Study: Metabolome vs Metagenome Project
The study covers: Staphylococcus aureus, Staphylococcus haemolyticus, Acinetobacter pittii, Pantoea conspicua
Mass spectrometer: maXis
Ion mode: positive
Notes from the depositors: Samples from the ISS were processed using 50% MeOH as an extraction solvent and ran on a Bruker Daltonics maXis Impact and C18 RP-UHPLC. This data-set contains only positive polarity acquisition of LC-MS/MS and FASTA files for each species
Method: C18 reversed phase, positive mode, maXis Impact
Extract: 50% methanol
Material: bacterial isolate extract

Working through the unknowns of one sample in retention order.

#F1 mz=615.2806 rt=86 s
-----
102.0545 = 9% = C4H8NO2+
120.0797 = 9% = C8H10N+
129.1016 = 23% = C6H13N2O+
133.0324 = 8% = C5H9O2S+
136.0610 = 8%
150.0605 = 11%
168.0677 = 11%
181.0949 = 12%
189.0879 = 8%
197.1288 = 7% = C10H17N2O2+
199.1413 = 11%
205.0969 = 10% = C11H13N2O2+
209.0906 = 8%
222.1260 = 13% = C8H20N3O2S+
240.1350 = 20% = C11H18N3O3+
247.1115 = 100%
248.1164 = 27%
286.1392 = 8% = C12H20N3O5+
336.1346 = 7%
337.1825 = 11%
342.1809 = 10%
351.1644 = 10%
369.1755 = 21% = C16H25N4O6+
370.1752 = 7%
465.2568 = 7%
466.2219 = 9% = C19H36N3O8S+
484.1617 = 7%
615.2780 = 27% = C26H43N6O9S+ precursor
-----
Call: Likely formula C26H42N6O9S ([M+H]+, ion C26H43N6O9S+). A better scan would help confirm this. (p = 0.88).
Ranked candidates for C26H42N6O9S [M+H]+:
CSCCC(NC(=O)C1CCCN1C(=O)C(CCC(=O)O)NC(=O)C(CCCCN)NC(=O)C1CCC(=O)N1)C(=O)O (in silico) (0.17)
not listed (0.83)

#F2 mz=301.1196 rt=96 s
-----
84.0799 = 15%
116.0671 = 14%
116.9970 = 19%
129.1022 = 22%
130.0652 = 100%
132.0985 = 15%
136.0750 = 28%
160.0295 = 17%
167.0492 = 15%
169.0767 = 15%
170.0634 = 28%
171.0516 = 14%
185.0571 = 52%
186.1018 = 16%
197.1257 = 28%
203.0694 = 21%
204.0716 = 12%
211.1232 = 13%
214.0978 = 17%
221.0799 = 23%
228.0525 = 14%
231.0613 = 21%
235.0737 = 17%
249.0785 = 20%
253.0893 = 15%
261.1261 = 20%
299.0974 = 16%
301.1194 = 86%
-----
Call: Neutral losses: C5H8O4 to 169.0767. By mass alone: 130.0652 C9H8N+, 84.0799 C5H10N+. Commonly read as 130.0652 (indole methylene), though other structures fit.

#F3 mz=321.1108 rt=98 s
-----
84.9600 = 51%
88.0395 = 17% = C3H6NO2+
98.9872 = 15%
102.0519 = 17%
104.0523 = 22% = C4H10NS+
126.0550 = 22% = C6H8NO2+
133.0318 = 74% = C5H9O2S+
134.0638 = 15% = C5H12NOS+
144.0640 = 24%
146.0602 = 17% = C9H8NO+
150.0604 = 49%
154.0476 = 34%
156.0299 = 15% = C6H6NO4+
171.0769 = 39% = C7H11N2O3+
172.0569 = 19%
174.0885 = 16%
189.0493 = 16% = C6H9N2O5+
200.0561 = 24% = C8H10NO5+
211.1448 = 16% = C11H19N2O2+
219.0783 = 28% = C8H15N2O3S+
235.0743 = 43% = C8H15N2O4S+
253.0850 = 57% = C8H17N2O5S+
271.0976 = 51%
281.0804 = 63% = C9H17N2O6S+
289.1088 = 100%
299.0928 = 52%
300.0899 = 25%
317.1020 = 42%
-----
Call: Likely formula C12H20N2O6S ([M+H]+, ion C12H21N2O6S+). A better scan would help confirm this. (p = 0.91)

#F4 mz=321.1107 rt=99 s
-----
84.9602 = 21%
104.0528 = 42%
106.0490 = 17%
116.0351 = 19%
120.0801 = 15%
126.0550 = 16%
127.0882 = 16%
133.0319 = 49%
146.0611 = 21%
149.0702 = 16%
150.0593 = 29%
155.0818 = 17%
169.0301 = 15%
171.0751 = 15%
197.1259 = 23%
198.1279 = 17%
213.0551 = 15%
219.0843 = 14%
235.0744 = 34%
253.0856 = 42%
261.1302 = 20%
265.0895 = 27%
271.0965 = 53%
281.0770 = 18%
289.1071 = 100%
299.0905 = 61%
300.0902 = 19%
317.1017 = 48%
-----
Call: Ion formula probably C12H21N2O6S+. A better scan would help confirm this.

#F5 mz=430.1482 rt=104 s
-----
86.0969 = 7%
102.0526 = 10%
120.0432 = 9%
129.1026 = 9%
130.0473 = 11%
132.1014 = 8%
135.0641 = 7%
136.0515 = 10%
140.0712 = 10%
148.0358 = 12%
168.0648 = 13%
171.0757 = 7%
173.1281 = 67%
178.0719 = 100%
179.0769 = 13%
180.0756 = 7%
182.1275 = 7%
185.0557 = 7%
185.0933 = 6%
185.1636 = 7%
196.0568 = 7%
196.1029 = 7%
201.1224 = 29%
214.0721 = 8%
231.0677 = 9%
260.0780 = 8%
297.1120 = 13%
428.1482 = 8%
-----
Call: By mass alone: 171.0757 C7H11N2O3+, 140.0712 C7H10NO2+, 129.1026 C6H13N2O+, 86.0969 C5H12N+.

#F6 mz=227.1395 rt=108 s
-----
86.0045 = 13%
96.0819 = 11%
108.0444 = 19% = C6H6NO+
121.0757 = 24% = C7H9N2+
122.0808 = 22% = C4H12NO3+
133.0761 = 19% = C8H9N2+
135.0916 = 13% = C8H11N2+
136.0990 = 26% = C8H12N2+•
137.1066 = 71% = C8H13N2+
138.1113 = 11%
145.0778 = 10%
147.0914 = 18% = C9H11N2+
148.0991 = 27% = C9H12N2+•
149.1075 = 68% = C9H13N2+
158.0263 = 48%
161.1069 = 28% = C10H13N2+
163.1240 = 42%
170.0673 = 15% = C7H10N2O3+•
179.0841 = 11%
179.1173 = 11% = C10H15N2O+
180.0946 = 13%
181.1336 = 13% = C10H17N2O+
184.9681 = 15%
191.1176 = 38% = C11H15N2O+
209.1275 = 21% = C11H17N2O2+
212.0381 = 100%
213.0433 = 12%
227.1383 = 25% = C11H19N2O3+ precursor
-----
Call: Likely formula C11H18N2O3 ([M+H]+, ion C11H19N2O3+). (p = 0.90)

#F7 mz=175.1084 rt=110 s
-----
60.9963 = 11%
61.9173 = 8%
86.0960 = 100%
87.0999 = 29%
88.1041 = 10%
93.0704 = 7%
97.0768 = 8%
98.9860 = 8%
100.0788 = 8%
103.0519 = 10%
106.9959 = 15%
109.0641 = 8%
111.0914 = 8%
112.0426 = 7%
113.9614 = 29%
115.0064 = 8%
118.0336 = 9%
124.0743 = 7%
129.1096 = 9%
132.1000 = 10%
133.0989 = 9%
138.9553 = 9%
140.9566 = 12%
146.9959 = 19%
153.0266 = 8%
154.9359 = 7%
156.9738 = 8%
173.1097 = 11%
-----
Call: Likely formula C7H14N2O3 ([M+H]+, ion C7H15N2O3+). Much of the strong signal is not assigned to this ion.

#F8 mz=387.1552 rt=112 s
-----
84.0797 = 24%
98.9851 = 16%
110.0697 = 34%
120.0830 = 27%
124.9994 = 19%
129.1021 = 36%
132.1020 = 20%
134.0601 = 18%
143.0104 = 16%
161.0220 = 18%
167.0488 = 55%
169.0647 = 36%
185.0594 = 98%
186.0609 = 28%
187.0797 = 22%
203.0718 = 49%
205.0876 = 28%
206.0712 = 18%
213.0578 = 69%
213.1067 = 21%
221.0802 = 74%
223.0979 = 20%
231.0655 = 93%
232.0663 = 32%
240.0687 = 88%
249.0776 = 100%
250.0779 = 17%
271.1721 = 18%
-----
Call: By mass alone: 132.1020 C6H14NO2+, 84.0797 C5H10N+. Commonly read as 84.0797 (lysine or pipecolate immonium), though other structures fit.

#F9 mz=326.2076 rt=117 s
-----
86.0966 = 12% = C5H12N+
102.0541 = 10% = C4H8NO2+
107.0494 = 29% = C7H7O+
115.0868 = 10% = C5H11N2O+
119.0490 = 13% = C8H7O+
121.0836 = 16%
123.0951 = 10%
126.0569 = 10%
129.1031 = 23%
133.0300 = 13%
134.0552 = 15% = C3H8N3O3+
136.0758 = 38% = C8H10NO+
147.0415 = 14% = C7H5N3O+•
148.0649 = 10%
152.0714 = 10% = C8H10NO2+
154.0833 = 14%
158.0972 = 15% = C11H12N+
159.0606 = 10%
175.1215 = 20%
181.0969 = 15% = C9H13N2O2+
183.1492 = 14% = C10H19N2O+
195.1081 = 10%
196.1124 = 12% = C14H14N+
206.1028 = 10%
209.0929 = 14% = C10H13N2O3+
222.0908 = 11%
229.1543 = 100% = C11H21N2O3+
231.0660 = 14%
-----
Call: Ion formula probably C16H28N3O4+. (p = 0.59).
Ranked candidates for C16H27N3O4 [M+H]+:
CC(C)C(NC(=O)C1CCN(C(=O)C2CCCN2)CC1)C(=O)O (0.15)
Pro-Pro-Leu, CC(C)CC(NC(=O)C1CCCN1C(=O)C1CCCN1)C(=O)O (0.14)
Pro-Pro-Ile, CCC(C)C(NC(=O)C1CCCN1C(=O)C1CCCN1)C(=O)O (0.07)
Pro-Ile-Pro, CCC(C)C(NC(=O)C1CCCN1)C(=O)N1CCCC1C(=O)O (0.04)
not listed (0.60)

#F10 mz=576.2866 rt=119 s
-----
127.0850 = 13%
129.1019 = 17% = C6H13N2O+
136.0638 = 14% = C7H8N2O+•
141.1004 = 12%
148.0577 = 11%
152.1179 = 9% = C8H14N3+
154.0484 = 11% = C5H6N4O2+•
157.1001 = 13% = C12H13+
171.0750 = 18% = C5H9N5O2+•
171.1118 = 10% = C8H15N2O2+
179.0801 = 13% = C7H9N5O+•
185.1630 = 24%
189.0873 = 57% = C7H13N2O4+
190.0930 = 18%
213.0540 = 10% = C13H9O3+
213.1617 = 20%
217.0831 = 100% = C11H11N3O2+•
218.0865 = 22%
226.1212 = 10%
249.0805 = 9%
251.0812 = 12% = C15H11N2O2+
261.1470 = 19%
288.1555 = 14% = C12H22N3O5+
316.1481 = 52%
317.1529 = 11%
334.1654 = 10% = C18H24NO5+
429.2358 = 13% = C19H33N4O7+
456.2229 = 10%
-----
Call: Likely formula C24H41N5O11 ([M+H]+, ion C24H42N5O11+). A better scan would help confirm this. (p = 0.72).
Ranked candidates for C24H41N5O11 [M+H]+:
CC(C)CC(NC(=O)C(NC(=O)C(NC(=O)C(N)CC(=O)O)C(C)O)C(C)C)C(=O)NC(CCC(=O)O)C(=O)O (0.13)
not listed (0.87)

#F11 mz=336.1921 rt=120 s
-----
84.0798 = 26% = C5H10N+
101.0672 = 8%
103.0566 = 10%
113.0718 = 9%
115.0833 = 9%
120.0456 = 12%
120.0798 = 30% = C8H10N+
125.0690 = 18%
127.0868 = 11% = C6H11N2O+
129.1022 = 100% = C6H13N2O+
130.0873 = 11%
146.0614 = 14%
153.1003 = 13%
156.0787 = 17%
181.1014 = 12% = C14H13+
181.1344 = 15% = C10H17N2O+
184.0453 = 9%
189.1212 = 15%
205.0469 = 11% = C9H7N3O3+•
211.0871 = 9%
231.1511 = 10%
232.1627 = 9%
243.0138 = 10%
257.1830 = 11%
282.1061 = 8%
285.0855 = 9%
294.9196 = 11%
315.0631 = 11%
-----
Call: Likely formula C17H25N3O4 ([M+H]+, ion C17H26N3O4+). (p = 0.83).
Ranked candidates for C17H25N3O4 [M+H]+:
CC(=O)NC(Cc1ccccc1)C(=O)NC(CCCCN)C(=O)O (0.19)
not listed (0.81)

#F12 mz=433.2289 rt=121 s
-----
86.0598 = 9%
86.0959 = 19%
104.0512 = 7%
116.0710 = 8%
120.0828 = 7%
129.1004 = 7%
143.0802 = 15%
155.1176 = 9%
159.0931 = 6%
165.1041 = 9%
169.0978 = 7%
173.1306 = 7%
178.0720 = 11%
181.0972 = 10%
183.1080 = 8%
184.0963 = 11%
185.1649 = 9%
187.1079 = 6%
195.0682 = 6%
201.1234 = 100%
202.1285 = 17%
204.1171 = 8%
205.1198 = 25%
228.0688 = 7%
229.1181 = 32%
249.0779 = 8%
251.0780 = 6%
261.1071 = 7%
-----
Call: By mass alone: 116.0710 C5H10NO2+, 86.0959 C5H12N+, 86.0598 C4H8NO+. Commonly read as 86.0959 (leucine or isoleucine immonium), though other structures fit.

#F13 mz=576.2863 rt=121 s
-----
86.0938 = 13%
102.0532 = 9%
126.0550 = 10% = C6H8NO2+
129.1010 = 11%
138.0535 = 6%
148.0611 = 9%
154.0470 = 9%
155.0839 = 10%
171.0768 = 8% = C7H11N2O3+
171.1102 = 6%
178.0674 = 6%
185.1651 = 24% = C10H21N2O+
187.0755 = 5% = C12H11O2+
189.0883 = 38% = C10H11N3O+•
190.0815 = 6% = C6H12N3O4+
190.1075 = 6%
201.1237 = 11% = C9H17N2O3+
213.1594 = 8% = C11H21N2O2+
217.0823 = 100% = C8H13N2O5+
218.0866 = 7%
227.1168 = 5% = C14H15N2O+
229.1111 = 6%
243.1455 = 5% = C10H19N4O3+
261.1437 = 15% = C11H21N2O5+
316.1468 = 36% = C8H22N5O8+
317.1541 = 8% = C10H25N2O9+
439.2013 = 5% = C16H31N4O10+
486.2669 = 6%
-----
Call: Likely formula C24H41N5O11 ([M+H]+, ion C24H42N5O11+). (p = 0.74).
Ranked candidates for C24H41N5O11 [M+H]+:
CC(C)CC(NC(=O)C(NC(=O)C(NC(=O)C(N)CC(=O)O)C(C)O)C(C)C)C(=O)NC(CCC(=O)O)C(=O)O (0.18)
not listed (0.82)

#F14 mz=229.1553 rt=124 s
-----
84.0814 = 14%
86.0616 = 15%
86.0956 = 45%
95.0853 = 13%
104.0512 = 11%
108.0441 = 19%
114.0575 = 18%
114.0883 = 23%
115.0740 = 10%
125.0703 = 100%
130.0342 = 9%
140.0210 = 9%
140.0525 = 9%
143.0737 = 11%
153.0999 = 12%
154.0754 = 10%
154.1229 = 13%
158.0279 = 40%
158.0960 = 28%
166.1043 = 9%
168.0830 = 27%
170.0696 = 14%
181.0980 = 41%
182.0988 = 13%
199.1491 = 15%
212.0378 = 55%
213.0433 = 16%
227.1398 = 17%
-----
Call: Ion formula probably C11H21N2O3+. A better scan would help confirm this.

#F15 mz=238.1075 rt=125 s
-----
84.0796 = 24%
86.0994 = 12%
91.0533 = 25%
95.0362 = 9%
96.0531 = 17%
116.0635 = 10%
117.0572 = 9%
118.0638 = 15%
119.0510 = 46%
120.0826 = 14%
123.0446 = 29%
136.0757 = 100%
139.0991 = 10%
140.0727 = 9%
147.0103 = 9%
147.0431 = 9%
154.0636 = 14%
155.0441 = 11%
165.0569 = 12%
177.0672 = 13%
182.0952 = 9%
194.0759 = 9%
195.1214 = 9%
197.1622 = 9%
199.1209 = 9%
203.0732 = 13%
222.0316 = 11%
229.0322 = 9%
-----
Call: Likely formula C12H15NO4 ([M+H]+, ion C12H16NO4+).

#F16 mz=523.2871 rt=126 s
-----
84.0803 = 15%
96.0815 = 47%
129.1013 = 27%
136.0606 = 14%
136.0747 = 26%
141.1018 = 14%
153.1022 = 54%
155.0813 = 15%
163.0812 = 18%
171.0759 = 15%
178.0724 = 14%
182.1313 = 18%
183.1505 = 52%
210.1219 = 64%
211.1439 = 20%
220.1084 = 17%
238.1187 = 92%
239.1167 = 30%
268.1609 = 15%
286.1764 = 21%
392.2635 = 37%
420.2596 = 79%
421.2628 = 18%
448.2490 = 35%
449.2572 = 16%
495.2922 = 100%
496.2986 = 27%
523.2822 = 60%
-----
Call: Neutral losses: CO to 495.2922. By mass alone: 171.0759 C7H11N2O3+, 96.0815 C6H10N+, 84.0803 C5H10N+. Commonly read as 84.0803 (lysine or pipecolate immonium), though other structures fit.

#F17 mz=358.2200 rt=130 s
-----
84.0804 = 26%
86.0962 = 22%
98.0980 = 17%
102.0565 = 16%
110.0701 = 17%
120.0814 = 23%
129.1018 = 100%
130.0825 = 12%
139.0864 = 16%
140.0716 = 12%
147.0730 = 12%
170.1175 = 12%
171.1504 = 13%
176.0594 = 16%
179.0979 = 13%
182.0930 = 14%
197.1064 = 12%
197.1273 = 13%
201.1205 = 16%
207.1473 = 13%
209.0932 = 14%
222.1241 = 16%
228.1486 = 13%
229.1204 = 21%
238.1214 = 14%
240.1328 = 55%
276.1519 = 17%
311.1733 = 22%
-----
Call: By mass alone: 120.0814 C8H10N+, 86.0962 C5H12N+, 84.0804 C5H10N+. Commonly read as 120.0814 (phenylalanine immonium), 86.0962 (leucine or isoleucine immonium), 84.0804 (lysine or pipecolate immonium), though other structures fit.

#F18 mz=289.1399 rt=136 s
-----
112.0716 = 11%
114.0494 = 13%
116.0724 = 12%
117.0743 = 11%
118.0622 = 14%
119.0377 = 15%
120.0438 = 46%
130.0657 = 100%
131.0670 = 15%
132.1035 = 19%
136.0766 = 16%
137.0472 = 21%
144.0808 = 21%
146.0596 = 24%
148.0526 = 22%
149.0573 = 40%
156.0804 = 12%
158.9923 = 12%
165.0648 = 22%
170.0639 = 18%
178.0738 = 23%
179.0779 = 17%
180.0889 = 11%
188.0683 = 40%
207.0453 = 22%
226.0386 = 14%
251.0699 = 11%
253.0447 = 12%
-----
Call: Not annotated.

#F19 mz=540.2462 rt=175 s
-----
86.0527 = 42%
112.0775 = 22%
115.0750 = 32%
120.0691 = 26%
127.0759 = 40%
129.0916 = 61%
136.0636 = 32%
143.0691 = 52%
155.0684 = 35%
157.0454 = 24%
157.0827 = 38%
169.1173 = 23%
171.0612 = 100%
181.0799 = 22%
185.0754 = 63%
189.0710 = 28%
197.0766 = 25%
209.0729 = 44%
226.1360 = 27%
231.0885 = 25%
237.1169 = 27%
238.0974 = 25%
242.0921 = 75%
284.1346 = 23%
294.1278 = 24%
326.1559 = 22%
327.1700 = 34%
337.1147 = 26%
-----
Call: By mass alone: 129.0916 C7H13O2+, 127.0759 C7H11O2+.
